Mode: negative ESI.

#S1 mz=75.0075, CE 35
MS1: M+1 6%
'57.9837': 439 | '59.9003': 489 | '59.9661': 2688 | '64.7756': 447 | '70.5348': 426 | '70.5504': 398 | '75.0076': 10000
Likely inorganic or metal-containing ion. This scan alone may not settle the call. Retention time: 4.7 min.

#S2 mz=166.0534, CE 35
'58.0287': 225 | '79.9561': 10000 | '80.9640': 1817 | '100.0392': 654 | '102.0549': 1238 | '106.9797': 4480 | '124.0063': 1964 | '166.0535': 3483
Likely inorganic or metal-containing ion. This scan alone may not settle the call. The spectrum may be mixed. Retention time: 4.8 min.

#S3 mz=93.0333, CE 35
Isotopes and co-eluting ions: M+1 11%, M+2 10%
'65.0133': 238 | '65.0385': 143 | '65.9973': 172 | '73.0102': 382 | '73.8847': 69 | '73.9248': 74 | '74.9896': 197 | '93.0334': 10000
Neutral losses: CO to 65.0385. Small ions: 65.0385 C5H5-. Retention time: 4.9 min.

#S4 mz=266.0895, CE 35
'78.9578': 458 | '115.9195': 219 | '134.0462': 10000 "C5H4N5-" | '204.9164': 248 | '266.0895': 712 "precursor"
Tentatively Adenosine, Nc1ncnc2c1ncn2C1OC(CO)C(O)C1O or a related isomer (C10H13N5O4, [M-H]-). This scan alone may not settle the call. Retention time: 4.9 min.
Structure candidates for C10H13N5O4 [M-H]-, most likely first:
- Adenosine, Nc1ncnc2c1ncn2C1OC(CO)C(O)C1O, p=0.42
- 2-(hydroxymethyl)-5-(2-imino-1H-purin-9-yl)oxolane-3,4-diol, N=c1nc2c(c[nH]1)ncn2C1OC(CO)C(O)C1O, p=0.08
- Nc1nncc2c1ncn2C1OC(CO)C(O)C1O, p=0.06
- other, p=0.44

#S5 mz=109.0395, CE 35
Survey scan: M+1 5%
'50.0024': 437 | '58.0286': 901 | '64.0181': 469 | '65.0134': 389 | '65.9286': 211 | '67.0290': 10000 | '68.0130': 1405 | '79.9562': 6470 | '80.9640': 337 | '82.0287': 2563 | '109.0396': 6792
Neutral losses: HCN to 82.0287, C2H2O to 67.0290. Small ions: 82.0287 C4H4NO-, 68.0130 C3H2NO-, 67.0290 C3H3N2-. Retention time: 4.9 min.

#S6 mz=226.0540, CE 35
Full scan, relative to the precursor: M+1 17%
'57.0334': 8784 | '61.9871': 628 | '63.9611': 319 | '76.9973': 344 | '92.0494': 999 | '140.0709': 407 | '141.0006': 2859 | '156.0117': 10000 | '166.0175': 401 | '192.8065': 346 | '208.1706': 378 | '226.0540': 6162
Small ions: 92.0494 C6H6N-, 57.0334 C3H5O-. Retention time: 5.0 min.

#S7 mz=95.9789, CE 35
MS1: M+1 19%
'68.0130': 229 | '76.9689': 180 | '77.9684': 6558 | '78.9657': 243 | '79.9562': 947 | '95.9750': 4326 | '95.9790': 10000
Likely inorganic or metal-containing ion. Retention time: 5.1 min.

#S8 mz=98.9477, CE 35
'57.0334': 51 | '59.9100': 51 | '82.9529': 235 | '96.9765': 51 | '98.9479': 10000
Likely inorganic or metal-containing ion. Retention time: 5.1 min.

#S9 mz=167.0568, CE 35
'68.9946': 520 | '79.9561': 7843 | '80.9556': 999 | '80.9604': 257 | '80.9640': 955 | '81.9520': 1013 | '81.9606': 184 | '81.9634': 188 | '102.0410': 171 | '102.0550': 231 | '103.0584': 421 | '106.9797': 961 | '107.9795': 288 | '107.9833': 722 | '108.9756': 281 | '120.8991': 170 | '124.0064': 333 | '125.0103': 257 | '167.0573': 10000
Likely inorganic or metal-containing ion. The spectrum may be mixed. Retention time: 5.2 min.

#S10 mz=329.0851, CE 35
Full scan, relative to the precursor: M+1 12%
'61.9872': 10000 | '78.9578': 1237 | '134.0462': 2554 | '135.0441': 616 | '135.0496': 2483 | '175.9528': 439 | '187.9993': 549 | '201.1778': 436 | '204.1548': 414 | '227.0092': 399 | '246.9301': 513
Tentative formulas, best first: C10H13N6O7- 0.33. Small ions: 134.0462 C5H4N5-. Often a marker: 134.0462 (deprotonated adenine); isomers are possible. Retention time: 5.2 min.

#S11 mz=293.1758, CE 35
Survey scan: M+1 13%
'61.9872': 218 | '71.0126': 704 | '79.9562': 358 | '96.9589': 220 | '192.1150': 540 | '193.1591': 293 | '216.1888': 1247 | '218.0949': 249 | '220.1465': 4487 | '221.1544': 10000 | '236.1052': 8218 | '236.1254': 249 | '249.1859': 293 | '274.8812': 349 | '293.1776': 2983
Ion formula C17H25O4-; adduct and structure open. This scan alone may not settle the call. Retention time: 5.3 min.

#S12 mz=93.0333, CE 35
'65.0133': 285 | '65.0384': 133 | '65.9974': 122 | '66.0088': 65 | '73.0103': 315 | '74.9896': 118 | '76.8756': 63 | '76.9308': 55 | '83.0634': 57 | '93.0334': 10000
Neutral losses: CO to 65.0384. Small ions: 65.0384 C5H5-. Retention time: 5.3 min.

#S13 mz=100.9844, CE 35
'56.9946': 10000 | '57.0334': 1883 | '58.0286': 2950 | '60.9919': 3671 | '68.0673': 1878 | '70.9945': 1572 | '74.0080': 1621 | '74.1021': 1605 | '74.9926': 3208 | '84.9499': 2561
Neutral losses: CO2 to 56.9946. Retention time: 5.3 min.

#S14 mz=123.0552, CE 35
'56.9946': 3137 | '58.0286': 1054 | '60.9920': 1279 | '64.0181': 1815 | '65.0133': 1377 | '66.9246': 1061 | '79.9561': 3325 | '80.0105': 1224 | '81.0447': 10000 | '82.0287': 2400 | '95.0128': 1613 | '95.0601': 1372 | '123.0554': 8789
Neutral losses: C2H2O to 81.0447. Small ions: 95.0601 C5H7N2-, 82.0287 C4H4NO-, 81.0447 C4H5N2-, 64.0181 C4H2N-. The spectrum may be mixed. Retention time: 5.4 min.

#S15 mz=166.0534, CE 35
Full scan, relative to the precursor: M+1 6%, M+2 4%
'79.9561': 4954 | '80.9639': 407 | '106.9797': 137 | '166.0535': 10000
Likely inorganic or metal-containing ion. This scan alone may not settle the call. Retention time: 5.5 min.

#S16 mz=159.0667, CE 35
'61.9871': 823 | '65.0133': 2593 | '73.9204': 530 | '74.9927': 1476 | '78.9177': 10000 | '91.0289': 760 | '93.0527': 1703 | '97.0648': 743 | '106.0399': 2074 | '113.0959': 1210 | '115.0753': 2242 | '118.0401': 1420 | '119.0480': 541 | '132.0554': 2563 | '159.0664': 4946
Likely formula C8H8N4 ([M-H]-, ion C8H7N4-). Retention time: 5.6 min.

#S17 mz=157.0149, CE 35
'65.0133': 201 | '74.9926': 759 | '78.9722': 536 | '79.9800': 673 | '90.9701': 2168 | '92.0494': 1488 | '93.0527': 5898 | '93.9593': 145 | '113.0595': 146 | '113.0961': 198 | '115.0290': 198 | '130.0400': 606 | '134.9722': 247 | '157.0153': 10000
Small ions: 92.0494 C6H6N-. The spectrum may be mixed. Retention time: 5.6 min.

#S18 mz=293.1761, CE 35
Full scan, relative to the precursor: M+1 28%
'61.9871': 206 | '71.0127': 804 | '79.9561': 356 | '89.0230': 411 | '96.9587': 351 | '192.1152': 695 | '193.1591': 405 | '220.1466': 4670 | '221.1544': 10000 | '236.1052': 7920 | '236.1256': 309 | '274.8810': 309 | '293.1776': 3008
Ion formula C17H25O4-; adduct and structure open. This scan alone may not settle the call. Retention time: 5.7 min.

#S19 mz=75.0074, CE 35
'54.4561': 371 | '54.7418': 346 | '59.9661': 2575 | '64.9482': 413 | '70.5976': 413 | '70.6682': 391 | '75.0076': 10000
Likely inorganic or metal-containing ion. This scan alone may not settle the call. Retention time: 5.7 min.

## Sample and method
MS platform: Q Exactive
Preparation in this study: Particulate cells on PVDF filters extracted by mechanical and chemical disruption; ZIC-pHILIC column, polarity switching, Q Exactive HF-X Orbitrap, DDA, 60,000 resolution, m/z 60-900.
Material: standard mix of compounds in water
Method: HILIC negative mode DDA
Run type: standard
Sample: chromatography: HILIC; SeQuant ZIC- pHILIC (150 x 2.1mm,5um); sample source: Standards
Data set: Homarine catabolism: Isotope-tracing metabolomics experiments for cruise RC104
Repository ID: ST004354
